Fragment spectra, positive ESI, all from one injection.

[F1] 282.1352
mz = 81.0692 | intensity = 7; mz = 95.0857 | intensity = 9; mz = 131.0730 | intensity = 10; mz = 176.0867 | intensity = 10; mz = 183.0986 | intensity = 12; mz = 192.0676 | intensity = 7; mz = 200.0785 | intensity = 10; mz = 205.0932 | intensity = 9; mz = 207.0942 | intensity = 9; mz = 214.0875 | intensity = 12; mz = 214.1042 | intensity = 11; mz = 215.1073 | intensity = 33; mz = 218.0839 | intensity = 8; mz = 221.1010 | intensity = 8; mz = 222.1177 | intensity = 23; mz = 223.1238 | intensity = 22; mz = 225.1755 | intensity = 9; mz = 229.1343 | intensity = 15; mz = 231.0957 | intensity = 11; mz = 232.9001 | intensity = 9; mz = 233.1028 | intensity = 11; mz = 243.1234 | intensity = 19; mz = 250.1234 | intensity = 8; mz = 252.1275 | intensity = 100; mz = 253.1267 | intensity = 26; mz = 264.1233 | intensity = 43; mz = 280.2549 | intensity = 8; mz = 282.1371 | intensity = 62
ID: Precursor loses H2O to 264.1233. By mass alone: 95.0857 C7H11+, 81.0692 C6H9+. Elutes at 9.5 min.

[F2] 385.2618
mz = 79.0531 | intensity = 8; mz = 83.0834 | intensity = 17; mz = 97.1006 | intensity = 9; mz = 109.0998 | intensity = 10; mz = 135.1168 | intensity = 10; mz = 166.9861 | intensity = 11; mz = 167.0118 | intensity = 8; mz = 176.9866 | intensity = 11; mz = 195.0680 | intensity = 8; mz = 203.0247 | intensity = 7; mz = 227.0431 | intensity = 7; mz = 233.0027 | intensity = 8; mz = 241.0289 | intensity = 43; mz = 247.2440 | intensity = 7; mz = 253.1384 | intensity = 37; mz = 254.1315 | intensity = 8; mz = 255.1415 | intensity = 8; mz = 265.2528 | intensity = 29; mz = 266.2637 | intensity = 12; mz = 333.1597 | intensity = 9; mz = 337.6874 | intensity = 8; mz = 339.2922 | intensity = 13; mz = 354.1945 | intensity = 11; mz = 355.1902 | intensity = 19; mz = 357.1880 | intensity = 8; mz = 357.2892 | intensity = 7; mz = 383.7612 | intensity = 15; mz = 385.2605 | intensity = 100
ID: By mass alone: 135.1168 C10H15+, 97.1006 C7H13+. Elutes at 9.7 min.

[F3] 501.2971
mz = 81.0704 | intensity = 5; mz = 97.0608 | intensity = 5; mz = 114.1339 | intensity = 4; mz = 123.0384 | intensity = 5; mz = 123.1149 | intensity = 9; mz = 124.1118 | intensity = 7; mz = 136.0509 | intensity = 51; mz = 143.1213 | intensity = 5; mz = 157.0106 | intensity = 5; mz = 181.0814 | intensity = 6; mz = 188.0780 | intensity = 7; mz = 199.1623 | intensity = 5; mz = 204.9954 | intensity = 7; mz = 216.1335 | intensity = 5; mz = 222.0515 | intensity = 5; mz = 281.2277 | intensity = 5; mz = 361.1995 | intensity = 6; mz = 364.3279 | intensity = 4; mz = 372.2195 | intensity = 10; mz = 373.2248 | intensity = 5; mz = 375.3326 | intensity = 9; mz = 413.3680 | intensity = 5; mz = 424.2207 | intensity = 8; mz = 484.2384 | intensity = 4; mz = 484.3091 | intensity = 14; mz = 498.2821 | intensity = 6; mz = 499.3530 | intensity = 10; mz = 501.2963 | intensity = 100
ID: By mass alone: 124.1118 C8H14N+, 81.0704 C6H9+. Elutes at 9.7 min.

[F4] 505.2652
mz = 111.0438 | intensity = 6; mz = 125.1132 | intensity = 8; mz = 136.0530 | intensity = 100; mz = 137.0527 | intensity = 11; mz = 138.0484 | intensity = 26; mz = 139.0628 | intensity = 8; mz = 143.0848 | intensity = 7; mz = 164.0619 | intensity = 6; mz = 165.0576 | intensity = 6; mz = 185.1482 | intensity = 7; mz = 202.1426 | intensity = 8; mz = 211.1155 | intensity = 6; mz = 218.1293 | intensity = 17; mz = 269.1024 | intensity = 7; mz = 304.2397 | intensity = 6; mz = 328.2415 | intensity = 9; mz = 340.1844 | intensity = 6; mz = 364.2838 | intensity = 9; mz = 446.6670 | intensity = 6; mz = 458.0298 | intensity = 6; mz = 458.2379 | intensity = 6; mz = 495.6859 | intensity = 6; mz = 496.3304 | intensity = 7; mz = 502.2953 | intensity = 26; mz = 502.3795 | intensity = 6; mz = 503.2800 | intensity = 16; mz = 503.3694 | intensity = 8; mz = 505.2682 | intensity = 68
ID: By mass alone: 143.0848 C11H11+, 111.0438 C6H7O2+. Elutes at 9.8 min.

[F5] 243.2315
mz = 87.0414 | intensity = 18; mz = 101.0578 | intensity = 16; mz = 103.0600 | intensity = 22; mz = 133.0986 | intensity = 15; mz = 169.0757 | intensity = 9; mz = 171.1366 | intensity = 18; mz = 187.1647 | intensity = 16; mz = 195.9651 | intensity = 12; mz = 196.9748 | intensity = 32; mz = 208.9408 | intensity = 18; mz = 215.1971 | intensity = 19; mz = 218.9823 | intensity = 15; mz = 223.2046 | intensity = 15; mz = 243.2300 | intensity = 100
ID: Ion formula probably C15H31O2+. Elutes at 9.8 min.

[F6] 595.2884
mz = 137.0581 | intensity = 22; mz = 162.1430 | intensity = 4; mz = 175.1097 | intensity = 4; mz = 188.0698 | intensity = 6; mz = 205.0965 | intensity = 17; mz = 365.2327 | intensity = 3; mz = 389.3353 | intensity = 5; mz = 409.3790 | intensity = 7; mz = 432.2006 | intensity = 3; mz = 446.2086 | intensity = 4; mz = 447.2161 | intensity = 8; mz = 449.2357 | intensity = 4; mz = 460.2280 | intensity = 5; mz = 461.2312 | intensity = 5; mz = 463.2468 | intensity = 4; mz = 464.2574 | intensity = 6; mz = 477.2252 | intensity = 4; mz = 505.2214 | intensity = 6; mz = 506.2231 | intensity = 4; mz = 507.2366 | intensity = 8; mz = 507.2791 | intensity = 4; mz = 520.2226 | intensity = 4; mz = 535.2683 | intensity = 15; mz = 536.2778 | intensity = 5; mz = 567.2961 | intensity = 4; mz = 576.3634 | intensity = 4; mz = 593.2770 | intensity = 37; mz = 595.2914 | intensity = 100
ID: Precursor loses C2H4O2 to 535.2683, C5H8O4 to 463.2468. Elutes at 10.2 min.

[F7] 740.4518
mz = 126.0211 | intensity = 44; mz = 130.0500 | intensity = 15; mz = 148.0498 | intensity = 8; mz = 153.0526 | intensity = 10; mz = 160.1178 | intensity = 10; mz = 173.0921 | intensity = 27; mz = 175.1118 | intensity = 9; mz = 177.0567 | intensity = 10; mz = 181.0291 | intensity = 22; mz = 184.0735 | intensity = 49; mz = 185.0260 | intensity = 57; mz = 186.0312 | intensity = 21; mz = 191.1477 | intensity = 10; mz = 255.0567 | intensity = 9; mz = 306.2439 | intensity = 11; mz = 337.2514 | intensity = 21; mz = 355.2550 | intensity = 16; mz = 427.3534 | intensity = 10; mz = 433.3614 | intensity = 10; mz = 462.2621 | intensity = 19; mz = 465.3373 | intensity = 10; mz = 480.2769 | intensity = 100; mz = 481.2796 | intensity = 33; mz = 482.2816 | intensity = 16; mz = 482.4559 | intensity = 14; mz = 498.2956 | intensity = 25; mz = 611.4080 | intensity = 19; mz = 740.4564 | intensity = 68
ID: Precursor loses C5H7NO3 to 611.4080. By mass alone: 130.0500 C5H8NO3+. Elutes at 10.3 min.

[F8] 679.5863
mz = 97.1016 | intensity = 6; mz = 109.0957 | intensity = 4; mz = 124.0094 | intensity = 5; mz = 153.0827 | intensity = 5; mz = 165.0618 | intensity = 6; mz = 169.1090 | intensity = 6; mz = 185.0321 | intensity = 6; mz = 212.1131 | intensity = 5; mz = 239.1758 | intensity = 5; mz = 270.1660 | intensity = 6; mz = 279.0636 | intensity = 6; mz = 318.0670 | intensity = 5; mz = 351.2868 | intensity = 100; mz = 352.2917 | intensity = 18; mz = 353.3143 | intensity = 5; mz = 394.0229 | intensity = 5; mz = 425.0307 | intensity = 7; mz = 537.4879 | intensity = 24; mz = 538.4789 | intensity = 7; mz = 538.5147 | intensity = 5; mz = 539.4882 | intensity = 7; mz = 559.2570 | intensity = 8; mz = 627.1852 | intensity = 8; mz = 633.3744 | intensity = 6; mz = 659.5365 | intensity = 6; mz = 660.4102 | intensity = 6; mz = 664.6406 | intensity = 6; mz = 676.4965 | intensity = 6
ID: Ion formula probably C40H80NaO6+. This ion alone may not settle the call. Elutes at 10.4 min.
Fragment ions: 97.1016 C7H13+; 537.4879 C34H65O4+

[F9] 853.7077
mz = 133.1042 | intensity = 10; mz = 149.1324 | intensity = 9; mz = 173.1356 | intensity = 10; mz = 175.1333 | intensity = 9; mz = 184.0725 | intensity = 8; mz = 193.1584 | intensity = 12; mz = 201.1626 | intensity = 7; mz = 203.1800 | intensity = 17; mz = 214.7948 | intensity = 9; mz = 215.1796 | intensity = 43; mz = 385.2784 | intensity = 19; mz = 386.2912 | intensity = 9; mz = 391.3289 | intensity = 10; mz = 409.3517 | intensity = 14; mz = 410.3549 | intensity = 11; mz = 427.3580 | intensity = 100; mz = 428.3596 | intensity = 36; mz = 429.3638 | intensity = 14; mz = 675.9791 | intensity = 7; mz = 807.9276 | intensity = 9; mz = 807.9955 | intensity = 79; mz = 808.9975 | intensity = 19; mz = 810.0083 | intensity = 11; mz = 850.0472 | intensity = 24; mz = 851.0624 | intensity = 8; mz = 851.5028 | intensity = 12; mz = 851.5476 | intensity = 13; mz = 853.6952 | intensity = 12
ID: Possibly a dimer of the ion at 427.3580. By mass alone: 149.1324 C11H17+. Elutes at 10.4 min.

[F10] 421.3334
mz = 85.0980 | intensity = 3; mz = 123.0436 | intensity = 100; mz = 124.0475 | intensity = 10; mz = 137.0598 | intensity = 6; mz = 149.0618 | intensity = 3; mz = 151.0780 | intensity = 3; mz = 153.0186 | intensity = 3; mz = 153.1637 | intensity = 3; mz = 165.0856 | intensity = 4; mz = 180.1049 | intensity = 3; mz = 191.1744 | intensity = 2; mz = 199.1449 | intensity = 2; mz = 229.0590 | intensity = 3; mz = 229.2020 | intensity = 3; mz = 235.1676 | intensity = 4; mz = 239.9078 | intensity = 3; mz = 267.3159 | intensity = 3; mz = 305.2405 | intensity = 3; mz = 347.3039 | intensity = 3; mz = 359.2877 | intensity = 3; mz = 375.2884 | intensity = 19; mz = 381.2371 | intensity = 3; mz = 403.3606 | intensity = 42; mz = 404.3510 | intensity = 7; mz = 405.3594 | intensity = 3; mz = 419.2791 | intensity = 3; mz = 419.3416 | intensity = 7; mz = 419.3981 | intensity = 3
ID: By mass alone: 137.0598 C8H9O2+, 123.0436 C7H7O2+. Elutes at 10.5 min.

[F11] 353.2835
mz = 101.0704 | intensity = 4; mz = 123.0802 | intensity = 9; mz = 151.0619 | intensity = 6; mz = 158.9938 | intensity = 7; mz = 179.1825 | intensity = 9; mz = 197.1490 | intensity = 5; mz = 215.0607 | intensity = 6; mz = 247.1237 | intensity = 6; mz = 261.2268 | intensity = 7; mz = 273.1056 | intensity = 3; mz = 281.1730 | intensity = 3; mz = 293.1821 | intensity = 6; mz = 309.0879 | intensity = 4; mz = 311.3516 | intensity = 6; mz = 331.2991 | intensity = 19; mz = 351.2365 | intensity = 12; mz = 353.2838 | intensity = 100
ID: By mass alone: 123.0802 C8H11O+, 101.0704 C4H9N2O+. Elutes at 11.3 min.

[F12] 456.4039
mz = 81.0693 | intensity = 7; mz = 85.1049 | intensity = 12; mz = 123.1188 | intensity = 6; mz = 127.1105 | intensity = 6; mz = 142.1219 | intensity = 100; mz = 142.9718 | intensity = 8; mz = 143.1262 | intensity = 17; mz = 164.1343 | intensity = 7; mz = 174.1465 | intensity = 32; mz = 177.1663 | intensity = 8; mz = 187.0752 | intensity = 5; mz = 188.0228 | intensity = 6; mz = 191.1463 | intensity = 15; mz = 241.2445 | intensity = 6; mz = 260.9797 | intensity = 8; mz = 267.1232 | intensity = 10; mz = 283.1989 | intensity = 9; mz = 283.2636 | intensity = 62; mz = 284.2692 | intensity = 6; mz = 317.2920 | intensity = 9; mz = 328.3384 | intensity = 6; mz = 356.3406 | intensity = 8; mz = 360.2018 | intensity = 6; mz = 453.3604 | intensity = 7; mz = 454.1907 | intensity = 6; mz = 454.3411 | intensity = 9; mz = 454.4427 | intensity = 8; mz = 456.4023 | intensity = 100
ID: Composition C27H54NO4+; not identified further. Elutes at 12.1 min.

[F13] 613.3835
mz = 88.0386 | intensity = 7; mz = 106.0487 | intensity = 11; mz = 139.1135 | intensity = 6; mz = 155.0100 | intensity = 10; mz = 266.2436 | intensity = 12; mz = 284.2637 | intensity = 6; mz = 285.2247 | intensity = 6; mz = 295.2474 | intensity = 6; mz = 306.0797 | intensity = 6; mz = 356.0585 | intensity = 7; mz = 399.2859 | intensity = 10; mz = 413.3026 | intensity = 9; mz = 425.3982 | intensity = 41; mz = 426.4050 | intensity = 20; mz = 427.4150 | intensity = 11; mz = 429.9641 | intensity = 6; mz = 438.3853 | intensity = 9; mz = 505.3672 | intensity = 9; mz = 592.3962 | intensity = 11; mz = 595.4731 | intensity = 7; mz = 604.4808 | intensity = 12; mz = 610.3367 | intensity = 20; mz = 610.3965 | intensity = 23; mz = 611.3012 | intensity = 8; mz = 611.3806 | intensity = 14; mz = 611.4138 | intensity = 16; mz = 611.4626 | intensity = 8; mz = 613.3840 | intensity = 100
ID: By mass alone: 106.0487 C3H8NO3+, 88.0386 C3H6NO2+. Elutes at 12.2 min.

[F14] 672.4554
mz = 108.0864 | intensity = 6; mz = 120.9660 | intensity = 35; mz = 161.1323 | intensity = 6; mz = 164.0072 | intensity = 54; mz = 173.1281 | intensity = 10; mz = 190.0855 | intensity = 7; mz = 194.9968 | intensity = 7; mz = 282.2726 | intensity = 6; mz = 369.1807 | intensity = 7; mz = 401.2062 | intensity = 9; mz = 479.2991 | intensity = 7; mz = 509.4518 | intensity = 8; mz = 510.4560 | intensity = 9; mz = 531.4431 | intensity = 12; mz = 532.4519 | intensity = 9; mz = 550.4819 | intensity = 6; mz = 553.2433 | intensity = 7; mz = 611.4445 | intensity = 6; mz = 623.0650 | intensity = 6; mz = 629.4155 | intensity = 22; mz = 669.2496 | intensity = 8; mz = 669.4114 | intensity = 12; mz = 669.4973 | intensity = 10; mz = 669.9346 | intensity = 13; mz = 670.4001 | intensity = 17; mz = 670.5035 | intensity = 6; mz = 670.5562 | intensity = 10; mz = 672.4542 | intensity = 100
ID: Likely the lipid PE 29:0 (C34H68NO8P, [M+Na]+). Elutes at 12.3 min.

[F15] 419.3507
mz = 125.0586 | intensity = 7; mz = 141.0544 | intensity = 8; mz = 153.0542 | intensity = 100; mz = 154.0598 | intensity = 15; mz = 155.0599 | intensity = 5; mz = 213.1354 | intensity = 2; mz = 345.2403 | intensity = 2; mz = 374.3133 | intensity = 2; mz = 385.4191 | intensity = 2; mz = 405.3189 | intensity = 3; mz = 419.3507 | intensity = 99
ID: Ion formula probably C27H47O3+. This ion alone may not settle the call. Elutes at 12.5 min.
Fragment ions: 125.0586 C7H9O2+; 141.0544 C7H9O3+; 153.0542 C8H9O3+; 419.3507 C27H47O3+ (precursor)

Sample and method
Sample origin: Mus musculus
Instrument: maXis
Dataset: CalTech murine model autism study
Tags: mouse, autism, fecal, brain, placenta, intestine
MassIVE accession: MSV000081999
